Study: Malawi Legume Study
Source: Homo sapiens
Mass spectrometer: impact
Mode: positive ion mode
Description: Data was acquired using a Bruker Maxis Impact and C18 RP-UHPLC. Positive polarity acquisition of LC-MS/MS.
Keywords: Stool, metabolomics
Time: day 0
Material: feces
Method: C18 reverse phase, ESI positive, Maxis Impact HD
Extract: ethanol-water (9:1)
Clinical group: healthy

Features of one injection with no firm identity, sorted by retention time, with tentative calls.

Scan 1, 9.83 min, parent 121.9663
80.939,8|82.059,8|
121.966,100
Likely inorganic or metal-containing ion. This scan alone may not settle the call. Estimated probability 0.67.

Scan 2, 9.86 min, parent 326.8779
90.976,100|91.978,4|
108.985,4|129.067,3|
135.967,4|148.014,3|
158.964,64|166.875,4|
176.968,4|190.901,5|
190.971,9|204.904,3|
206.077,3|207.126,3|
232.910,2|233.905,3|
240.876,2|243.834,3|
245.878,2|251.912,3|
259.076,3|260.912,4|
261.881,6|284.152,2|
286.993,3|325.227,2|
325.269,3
Reads as salt cluster ion (C2H4O4Cl2F3Na3K+). Estimated probability 0.97.

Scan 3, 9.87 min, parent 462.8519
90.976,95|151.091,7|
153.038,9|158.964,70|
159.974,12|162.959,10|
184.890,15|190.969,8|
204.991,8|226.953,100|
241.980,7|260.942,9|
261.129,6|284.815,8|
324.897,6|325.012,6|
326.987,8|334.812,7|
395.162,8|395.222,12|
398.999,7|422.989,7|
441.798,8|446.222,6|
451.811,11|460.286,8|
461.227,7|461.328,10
Likely inorganic or metal-containing ion. This scan alone may not settle the call. Estimated probability 0.74.

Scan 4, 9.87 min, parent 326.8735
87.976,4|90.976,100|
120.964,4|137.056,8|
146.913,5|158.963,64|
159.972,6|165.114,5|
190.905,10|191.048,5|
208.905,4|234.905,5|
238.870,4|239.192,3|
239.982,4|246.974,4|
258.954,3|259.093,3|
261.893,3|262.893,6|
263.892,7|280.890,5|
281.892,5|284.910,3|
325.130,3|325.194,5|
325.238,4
Likely inorganic or metal-containing ion. Estimated probability 0.80.

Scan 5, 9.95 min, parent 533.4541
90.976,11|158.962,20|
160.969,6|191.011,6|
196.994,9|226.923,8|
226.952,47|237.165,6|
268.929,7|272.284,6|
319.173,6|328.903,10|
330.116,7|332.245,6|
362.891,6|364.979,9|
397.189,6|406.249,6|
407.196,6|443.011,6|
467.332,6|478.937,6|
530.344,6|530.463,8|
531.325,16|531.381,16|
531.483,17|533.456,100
Tentative composition C32H62NaO4+. Another ion of the same compound would help confirm this. Much of the strong signal is not assigned to this ion.

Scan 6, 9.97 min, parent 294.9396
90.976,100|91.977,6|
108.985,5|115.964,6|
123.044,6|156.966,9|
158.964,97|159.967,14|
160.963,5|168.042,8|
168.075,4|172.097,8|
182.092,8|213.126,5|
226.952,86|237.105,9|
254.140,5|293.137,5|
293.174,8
Reads as salt cluster ion (C4O4F6Na3+). Estimated probability 0.97.

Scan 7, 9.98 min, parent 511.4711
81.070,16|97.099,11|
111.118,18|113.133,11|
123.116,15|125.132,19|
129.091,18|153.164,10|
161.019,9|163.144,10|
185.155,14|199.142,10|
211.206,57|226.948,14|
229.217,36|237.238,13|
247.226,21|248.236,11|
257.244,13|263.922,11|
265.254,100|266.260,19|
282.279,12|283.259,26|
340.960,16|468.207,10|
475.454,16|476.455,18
Tentative composition C32H63O4+.

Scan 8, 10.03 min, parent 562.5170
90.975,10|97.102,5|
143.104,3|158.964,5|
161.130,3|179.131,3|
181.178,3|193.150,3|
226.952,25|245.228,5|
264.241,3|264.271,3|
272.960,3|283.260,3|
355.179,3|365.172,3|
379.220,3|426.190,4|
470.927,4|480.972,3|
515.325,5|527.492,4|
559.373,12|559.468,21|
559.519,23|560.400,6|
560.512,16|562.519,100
Tentative composition C36H68NO3+. This scan alone may not settle the call.

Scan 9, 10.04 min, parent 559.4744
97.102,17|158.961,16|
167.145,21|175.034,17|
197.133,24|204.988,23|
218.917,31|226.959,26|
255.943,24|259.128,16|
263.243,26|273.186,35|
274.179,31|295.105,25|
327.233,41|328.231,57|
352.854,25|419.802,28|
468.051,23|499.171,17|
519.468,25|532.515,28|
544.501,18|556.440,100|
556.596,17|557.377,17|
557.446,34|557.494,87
Tentative composition C36H63O4+. This scan alone may not settle the call. Much of the strong signal is not assigned to this ion.

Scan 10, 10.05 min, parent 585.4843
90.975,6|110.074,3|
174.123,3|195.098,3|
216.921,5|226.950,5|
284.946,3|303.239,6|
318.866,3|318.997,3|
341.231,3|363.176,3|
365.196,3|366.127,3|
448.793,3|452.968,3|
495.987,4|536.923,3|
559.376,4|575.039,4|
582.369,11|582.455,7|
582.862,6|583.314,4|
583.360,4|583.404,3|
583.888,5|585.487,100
Tentative composition C36H66NaO4+. This scan alone may not settle the call.

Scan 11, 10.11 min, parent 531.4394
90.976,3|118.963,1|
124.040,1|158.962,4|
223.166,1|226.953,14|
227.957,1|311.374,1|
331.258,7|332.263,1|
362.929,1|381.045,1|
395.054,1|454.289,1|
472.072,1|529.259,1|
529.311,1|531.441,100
Tentative composition C32H60NaO4+. Another ion of the same compound would help confirm this.

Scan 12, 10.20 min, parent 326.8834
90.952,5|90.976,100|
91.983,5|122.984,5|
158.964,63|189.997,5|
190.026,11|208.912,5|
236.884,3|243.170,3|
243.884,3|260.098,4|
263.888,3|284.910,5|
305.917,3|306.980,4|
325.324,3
Likely inorganic or metal-containing ion. Estimated probability 0.80.

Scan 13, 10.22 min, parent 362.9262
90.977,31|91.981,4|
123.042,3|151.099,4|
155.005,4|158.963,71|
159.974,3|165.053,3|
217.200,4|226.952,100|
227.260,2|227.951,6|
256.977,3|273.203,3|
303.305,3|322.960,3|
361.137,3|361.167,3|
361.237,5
Likely inorganic or metal-containing ion. Estimated probability 0.80.

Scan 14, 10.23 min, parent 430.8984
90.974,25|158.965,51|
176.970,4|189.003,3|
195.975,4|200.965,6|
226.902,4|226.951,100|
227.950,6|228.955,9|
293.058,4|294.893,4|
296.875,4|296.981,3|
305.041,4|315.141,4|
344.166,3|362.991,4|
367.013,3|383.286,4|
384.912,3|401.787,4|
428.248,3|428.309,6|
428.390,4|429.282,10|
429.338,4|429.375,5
Likely inorganic or metal-containing ion. Estimated probability 0.80.

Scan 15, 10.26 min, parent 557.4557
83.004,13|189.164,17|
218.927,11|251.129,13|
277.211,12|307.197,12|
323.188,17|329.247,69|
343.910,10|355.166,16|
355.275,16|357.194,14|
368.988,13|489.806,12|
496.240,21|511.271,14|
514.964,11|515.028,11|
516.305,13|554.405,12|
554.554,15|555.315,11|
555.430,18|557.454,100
Tentative composition C36H61O4+. Much of the strong signal is not assigned to this ion.

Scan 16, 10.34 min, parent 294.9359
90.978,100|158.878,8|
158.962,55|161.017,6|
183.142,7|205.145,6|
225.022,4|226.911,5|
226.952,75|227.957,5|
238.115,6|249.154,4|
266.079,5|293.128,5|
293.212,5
Likely inorganic or metal-containing ion. Estimated probability 0.80.

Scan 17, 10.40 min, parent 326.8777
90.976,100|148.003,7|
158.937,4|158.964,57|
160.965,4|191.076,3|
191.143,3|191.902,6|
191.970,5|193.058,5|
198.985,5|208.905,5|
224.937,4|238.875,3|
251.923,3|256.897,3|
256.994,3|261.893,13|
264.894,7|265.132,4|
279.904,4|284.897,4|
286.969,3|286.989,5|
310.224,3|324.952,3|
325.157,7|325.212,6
Likely inorganic or metal-containing ion. Estimated probability 0.80.

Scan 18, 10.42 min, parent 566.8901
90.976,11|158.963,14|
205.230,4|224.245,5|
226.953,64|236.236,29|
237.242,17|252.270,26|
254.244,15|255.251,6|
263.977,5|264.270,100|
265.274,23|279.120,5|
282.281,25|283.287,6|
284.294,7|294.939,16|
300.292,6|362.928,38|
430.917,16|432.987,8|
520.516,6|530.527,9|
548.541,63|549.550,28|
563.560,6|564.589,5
Likely inorganic or metal-containing ion. This scan alone may not settle the call. Estimated probability 0.78.

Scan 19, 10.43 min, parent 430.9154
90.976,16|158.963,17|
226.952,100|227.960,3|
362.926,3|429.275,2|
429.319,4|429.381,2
Likely inorganic or metal-containing ion. Estimated probability 0.80.
